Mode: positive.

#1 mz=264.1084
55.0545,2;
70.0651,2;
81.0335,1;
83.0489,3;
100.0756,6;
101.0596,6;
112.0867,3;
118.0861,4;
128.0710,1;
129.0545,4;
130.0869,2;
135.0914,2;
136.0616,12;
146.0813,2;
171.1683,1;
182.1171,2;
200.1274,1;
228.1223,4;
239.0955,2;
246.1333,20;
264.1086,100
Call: Best ion formula, uncertain: C10H18NO7+. This scan alone may not settle the call. RT 2.9 min.

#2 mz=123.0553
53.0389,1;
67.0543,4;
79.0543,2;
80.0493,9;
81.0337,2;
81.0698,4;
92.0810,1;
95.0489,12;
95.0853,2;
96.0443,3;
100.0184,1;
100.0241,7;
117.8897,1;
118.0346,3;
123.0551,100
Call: Ion formula C6H7N2O+; adduct and structure open. May be an in-source fragment. RT 2.9 min.

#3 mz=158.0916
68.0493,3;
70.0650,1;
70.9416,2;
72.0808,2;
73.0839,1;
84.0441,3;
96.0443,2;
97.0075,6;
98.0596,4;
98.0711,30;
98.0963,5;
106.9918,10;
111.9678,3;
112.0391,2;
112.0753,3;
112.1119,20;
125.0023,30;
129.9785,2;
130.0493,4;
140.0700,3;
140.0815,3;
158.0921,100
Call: Best ion formula, uncertain: C6H12N3O2+. This spectrum alone may not be enough to confirm it. RT 2.9 min.

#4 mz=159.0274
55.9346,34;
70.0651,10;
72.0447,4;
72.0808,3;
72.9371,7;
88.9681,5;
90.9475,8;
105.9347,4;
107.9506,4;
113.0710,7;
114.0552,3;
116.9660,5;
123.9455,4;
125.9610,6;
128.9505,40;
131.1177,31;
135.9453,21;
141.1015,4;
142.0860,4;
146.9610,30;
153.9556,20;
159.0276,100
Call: Likely inorganic or metal-containing ion. RT 2.9 min.

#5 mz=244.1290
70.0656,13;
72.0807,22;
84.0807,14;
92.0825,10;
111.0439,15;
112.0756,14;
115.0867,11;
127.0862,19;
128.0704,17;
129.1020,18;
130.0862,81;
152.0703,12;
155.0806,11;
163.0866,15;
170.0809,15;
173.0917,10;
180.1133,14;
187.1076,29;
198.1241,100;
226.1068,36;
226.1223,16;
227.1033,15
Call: Likely formula C10H17N3O4 ([M+H]+, ion C10H18N3O4+). RT 2.9 min.
Fragment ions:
- 70.0656 = C4H8N+
- 72.0807 = C4H10N+
- 84.0807 = C5H10N+
- 111.0439 = C6H7O2+
- 112.0756 = C6H10NO+
- 115.0867 = C5H11N2O+
- 127.0862 = C6H11N2O+
- 128.0704 = C6H10NO2+
- 129.1020 = C6H13N2O+
- 130.0862 = C6H12NO2+
- 152.0703 = C8H10NO2+ (loss of C2H8N2O2)
- 155.0806 = C7H11N2O2+ (loss of C3H7NO2)
- 163.0866 = C9H11N2O+ (loss of CH7NO3)
- 170.0809 = C8H12NO3+ (loss of C2H6N2O)
- 173.0917 = C7H13N2O3+ (loss of C3H5NO)
- 180.1133 = C9H14N3O+ (loss of CH2O2 + H2O)
- 187.1076 = C8H15N2O3+ (loss of C2H3NO)
- 198.1241 = C9H16N3O2+ (loss of CH2O2)
- 227.1033 = C10H15N2O4+ (loss of NH3)

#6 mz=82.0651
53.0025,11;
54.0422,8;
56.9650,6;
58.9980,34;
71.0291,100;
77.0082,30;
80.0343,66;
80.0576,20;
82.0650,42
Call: Best ion formula, uncertain: C5H8N+. This scan alone may not settle the call. Much of the strong signal is not assigned to this ion. RT 3.0 min.

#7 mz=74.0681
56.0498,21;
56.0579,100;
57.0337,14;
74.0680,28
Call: Ion formula C4H9O+; adduct and structure open. The selected precursor is its M+1 isotope peak. RT 3.0 min.

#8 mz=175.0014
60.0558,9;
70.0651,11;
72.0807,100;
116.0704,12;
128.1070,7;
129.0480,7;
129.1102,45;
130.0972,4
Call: No confident formula. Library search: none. RT 2.9 min.

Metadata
Organism: Homo sapiens
Material: stool
Method: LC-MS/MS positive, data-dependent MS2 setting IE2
Extract: wet
Treatment: vegan diet
Project: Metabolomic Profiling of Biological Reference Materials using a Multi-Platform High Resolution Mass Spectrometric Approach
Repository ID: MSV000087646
